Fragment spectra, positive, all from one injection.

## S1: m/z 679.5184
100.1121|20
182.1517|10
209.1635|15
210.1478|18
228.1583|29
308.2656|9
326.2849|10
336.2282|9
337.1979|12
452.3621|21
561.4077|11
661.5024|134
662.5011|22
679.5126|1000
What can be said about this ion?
Tentatively O=C1CCCCC(=O)NCCCCCCNC(=O)CCCCC(=O)NCCCCCCNC(=O)CCCCC(=O)NCCCCCCN1 (C36H66N6O6, [M+H]+). This scan alone may not settle the call. Retention 0.8 min.
Candidates for C36H66N6O6 [M+H]+, with the chance of each: O=C1CCCCC(=O)NCCCCCCNC(=O)CCCCC(=O)NCCCCCCNC(=O)CCCCC(=O)NCCCCCCN1: 0.51 | none of these: 0.49
Assigned peaks: 679.5126 C36H67N6O6+ precursor | 661.5024 C36H65N6O5+ | 452.3621 C24H46N5O3+ | 337.1979 C15H25N6O3+ | 336.2282 C18H30N3O3+ | 326.2849 C23H36N+ | 308.2656 C13H34N5O3+ | 228.1583 C12H22NO3+ | 210.1478 C12H20NO2+ | 100.1121 C6H14N+

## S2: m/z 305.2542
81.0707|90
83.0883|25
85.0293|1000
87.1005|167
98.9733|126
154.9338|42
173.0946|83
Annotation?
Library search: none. No formula scored well. Low-mass fragments fit 85.0293 C4H5O2+, 81.0707 C6H9+. Retention 1.6 min.

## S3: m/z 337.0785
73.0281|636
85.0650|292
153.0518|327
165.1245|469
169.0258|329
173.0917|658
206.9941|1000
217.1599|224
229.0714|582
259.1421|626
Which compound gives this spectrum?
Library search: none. No formula scored well. Low-mass fragments fit 173.0917 C7H13N2O3+, 73.0281 C3H5O2+. Retention 3.0 min.

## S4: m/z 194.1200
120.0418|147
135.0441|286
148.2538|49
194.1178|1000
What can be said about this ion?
Tentative composition C11H16NO2+. This scan alone may not settle the call. Retention 1.3 min.
Assigned peaks: 194.1178 C11H16NO2+ precursor | 135.0441 C8H7O2+

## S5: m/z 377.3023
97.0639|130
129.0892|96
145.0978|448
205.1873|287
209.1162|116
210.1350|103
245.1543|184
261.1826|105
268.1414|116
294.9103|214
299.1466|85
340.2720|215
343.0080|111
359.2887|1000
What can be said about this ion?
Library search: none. Candidate ion formulas, none certain: C19H41N2O5+, score 0.43. Neutral losses: H2O to 359.2887. Retention 2.6 min.

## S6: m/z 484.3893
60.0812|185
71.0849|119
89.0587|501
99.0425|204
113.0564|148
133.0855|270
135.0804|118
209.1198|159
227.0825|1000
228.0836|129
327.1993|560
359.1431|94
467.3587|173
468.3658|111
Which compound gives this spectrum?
Ion formula C24H54NO8+; adduct and structure open. Retention 3.0 min.
Assigned peaks: 467.3587 C24H51O8+ | 327.1993 C14H31O8+ | 135.0804 C9H11O+ | 133.0855 C6H13O3+ | 89.0587 C4H9O2+ | 71.0849 C5H11+

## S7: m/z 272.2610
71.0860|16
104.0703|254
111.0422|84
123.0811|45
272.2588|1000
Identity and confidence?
Tentatively 2-(Dodecyldimethylammonio)acetate, CCCCCCCCCCCC[N+](C)(C)CC(=O)[O-] or a related isomer (C16H33NO2, [M+H]+). Retention 2.8 min.
Candidates, with the chance of each: 2-(Dodecyldimethylammonio)acetate, CCCCCCCCCCCC[N+](C)(C)CC(=O)[O-] as [M+H]+: 0.60 | Dodecyl methacrylate, C=C(C)C(=O)OCCCCCCCCCCCC as [M+NH4]+: 0.06 | none of these: 0.34
Assigned peaks: 272.2588 C16H34NO2+ precursor | 123.0811 C8H11O+ | 104.0703 C4H10NO2+ | 71.0860 C5H11+

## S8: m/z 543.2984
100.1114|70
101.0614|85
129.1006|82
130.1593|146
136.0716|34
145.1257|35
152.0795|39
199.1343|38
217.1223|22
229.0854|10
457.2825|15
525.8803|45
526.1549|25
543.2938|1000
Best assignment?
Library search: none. No formula scored well. Low-mass fragments fit 130.1593 C8H20N+, 100.1114 C6H14N+. Retention 2.7 min.

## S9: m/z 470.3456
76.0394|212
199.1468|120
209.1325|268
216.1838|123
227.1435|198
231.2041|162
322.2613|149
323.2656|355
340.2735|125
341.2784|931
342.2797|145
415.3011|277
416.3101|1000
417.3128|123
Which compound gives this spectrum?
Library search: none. No formula scored well. Neutral losses: 3 H2O to 416.3101. Low-mass fragments fit 76.0394 C2H6NO2+. Retention 1.5 min.

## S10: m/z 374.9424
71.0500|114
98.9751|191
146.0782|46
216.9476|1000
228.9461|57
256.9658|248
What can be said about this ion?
Reads as inorganic or metal-containing ion. Retention 0.9 min.

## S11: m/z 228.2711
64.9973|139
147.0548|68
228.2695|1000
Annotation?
Tentative composition C15H34N+. This scan alone may not settle the call. Retention 2.6 min.

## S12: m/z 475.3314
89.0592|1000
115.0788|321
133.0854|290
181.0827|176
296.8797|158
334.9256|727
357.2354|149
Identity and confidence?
Tentative composition C24H44N4NaO4+. Another ion of the same compound would help confirm this. Retention 0.9 min.
Assigned peaks: 181.0827 C8H14NaO3+

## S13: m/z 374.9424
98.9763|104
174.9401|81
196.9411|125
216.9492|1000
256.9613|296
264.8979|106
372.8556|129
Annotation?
Reads as inorganic or metal-containing ion. Retention 0.4 min.

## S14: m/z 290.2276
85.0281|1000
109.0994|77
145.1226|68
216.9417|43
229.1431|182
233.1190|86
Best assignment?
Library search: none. No formula scored well. Low-mass fragments fit 85.0281 C4H5O2+. Retention 1.9 min.

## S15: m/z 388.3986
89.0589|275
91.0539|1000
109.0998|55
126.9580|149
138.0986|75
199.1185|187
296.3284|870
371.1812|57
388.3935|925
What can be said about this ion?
Ion formula C27H50N+; adduct and structure open. This scan alone may not settle the call. Retention 2.6 min.

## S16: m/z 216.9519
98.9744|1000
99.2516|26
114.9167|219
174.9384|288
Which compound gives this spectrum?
Reads as inorganic or metal-containing ion. This scan alone may not settle the call. Retention 0.4 min.

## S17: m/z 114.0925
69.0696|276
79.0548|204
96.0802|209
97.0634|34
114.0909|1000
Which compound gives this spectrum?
[M+H]+ of C6H11NO, probably Caprolactam, OC1=NCCCCC1. Retention 0.9 min.
Candidates for C6H11NO [M+H]+, with the chance of each: Caprolactam, OC1=NCCCCC1: 0.71 | none of these: 0.29
Assigned peaks: 114.0909 C6H12NO+ precursor | 96.0802 C6H10N+ | 79.0548 C6H7+ | 69.0696 C5H9+

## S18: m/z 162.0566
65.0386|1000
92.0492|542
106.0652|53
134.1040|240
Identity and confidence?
C9H8NO2+; most likely C9H7NO2 as [M+H]+. No structure assigned. Retention 1.2 min.
Candidates for C9H7NO2 [M+H]+, with the chance of each: 8H-quinoline-5,7-dione, O=C1CC(=O)c2cccnc2C1: 0.21 | 8-aminochromen-4-one, Nc1cccc2c(=O)ccoc12: 0.08 | 6-amino-4H-chromen-4-one, Nc1ccc2occc(=O)c2c1: 0.04 | none of these: 0.67
Assigned peaks: 106.0652 C7H8N+ | 92.0492 C6H6N+ | 65.0386 C5H5+

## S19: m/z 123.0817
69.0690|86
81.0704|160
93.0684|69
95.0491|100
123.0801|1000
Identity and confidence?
C8H11O+; most likely C8H10O as [M+H]+. No structure assigned. Retention 2.4 min.
Candidates for C8H10O [M+H]+, with the chance of each: 3-methylbicyclo[3.2.0]hept-3-en-6-one, CC1=CC2C(=O)CC2C1: 0.24 | 5-methylbicyclo[3.2.0]hept-3-en-6-one, CC12C=CCC1CC2=O: 0.12 | bicyclo[4.2.0]oct-4-en-7-one, O=C1CC2CCC=CC12: 0.12 | 7-methylbicyclo[3.1.1]hept-2-en-6-one, CC1C2C=CCC1C2=O: 0.07 | 4-methylidenebicyclo[3.2.0]heptan-6-one, C=C1CCC2CC(=O)C12: 0.06 | none of these: 0.39
Assigned peaks: 123.0801 C8H11O+ precursor | 95.0491 C6H7O+ | 81.0704 C6H9+ | 69.0690 C5H9+

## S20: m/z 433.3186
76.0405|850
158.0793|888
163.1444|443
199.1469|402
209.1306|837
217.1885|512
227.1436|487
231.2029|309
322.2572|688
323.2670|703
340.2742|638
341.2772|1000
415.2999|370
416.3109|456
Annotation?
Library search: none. No formula scored well. Retention 1.5 min.

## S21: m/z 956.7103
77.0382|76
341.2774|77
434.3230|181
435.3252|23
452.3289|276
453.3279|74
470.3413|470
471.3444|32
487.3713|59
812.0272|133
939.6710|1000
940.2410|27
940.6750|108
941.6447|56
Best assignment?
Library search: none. No formula scored well. Neutral losses: NH3 to 939.6710. Low-mass fragments fit 77.0382 C6H5+. Retention 1.5 min.

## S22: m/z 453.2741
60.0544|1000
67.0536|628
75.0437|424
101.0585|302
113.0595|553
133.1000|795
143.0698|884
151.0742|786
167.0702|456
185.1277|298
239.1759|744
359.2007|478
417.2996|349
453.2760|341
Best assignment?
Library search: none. No formula scored well. Low-mass fragments fit 75.0437 C3H7O2+, 67.0536 C5H7+. Retention 2.5 min.

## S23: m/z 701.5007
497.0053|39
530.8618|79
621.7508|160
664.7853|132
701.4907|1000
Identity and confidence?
Tentative composition C36H66N6NaO6+. Another ion of the same compound would help confirm this. Retention 1.0 min.

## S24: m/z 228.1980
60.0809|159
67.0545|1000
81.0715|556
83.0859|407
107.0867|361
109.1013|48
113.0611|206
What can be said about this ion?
C13H26NO2+; most likely C13H25NO2 as [M+H]+. No structure assigned. Retention 1.7 min.
Assigned peaks: 109.1013 C8H13+ | 83.0859 C6H11+ | 67.0545 C5H7+ | 60.0809 C3H10N+

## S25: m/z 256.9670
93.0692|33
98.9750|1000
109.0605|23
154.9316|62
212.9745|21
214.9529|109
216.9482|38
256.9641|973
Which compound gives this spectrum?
Reads as inorganic or metal-containing ion. Retention 1.4 min.

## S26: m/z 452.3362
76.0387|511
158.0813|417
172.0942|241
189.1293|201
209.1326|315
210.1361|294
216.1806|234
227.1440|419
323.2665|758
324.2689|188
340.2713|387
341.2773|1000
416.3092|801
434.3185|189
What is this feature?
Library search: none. No formula scored well. Neutral losses: 2 H2O to 416.3092. Low-mass fragments fit 158.0813 C7H12NO3+, 76.0387 C2H6NO2+. Retention 1.7 min.

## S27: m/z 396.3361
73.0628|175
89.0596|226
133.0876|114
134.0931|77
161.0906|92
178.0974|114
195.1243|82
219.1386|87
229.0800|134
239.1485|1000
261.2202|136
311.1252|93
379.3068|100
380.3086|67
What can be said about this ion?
Tentative composition C20H46NO6+. Retention 2.9 min.
Candidates for C20H42O6 [M+NH4]+, with the chance of each: 2-[2-[2-[2-(2-decoxyethoxy)ethoxy]ethoxy]ethoxy]ethanol, CCCCCCCCCCOCCOCCOCCOCCOCCO: 0.39 | CC(C)CCCCCCCOCCOCCOCCOCCOCCO: 0.05 | none of these: 0.56
Assigned peaks: 379.3068 C20H43O6+ | 239.1485 C10H23O6+ | 89.0596 C4H9O2+

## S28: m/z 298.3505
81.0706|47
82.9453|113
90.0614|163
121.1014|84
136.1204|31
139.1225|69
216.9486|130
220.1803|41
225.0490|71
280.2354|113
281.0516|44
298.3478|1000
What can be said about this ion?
Tentative composition C20H44N+. This scan alone may not settle the call. Retention 2.8 min.

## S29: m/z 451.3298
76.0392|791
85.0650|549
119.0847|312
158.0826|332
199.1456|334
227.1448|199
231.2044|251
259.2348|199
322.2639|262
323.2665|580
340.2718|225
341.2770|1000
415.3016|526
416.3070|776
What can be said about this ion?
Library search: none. No formula scored well. Low-mass fragments fit 119.0847 C9H11+, 76.0392 C2H6NO2+. Retention 1.6 min.

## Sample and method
Acquired on: 6560 Q-TOF LC/MS
Study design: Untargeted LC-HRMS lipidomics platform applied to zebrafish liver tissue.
Run type: pooled QC
Data set: Lipidomics of zebrafish liver tissues
Tags: lipidomics
Repository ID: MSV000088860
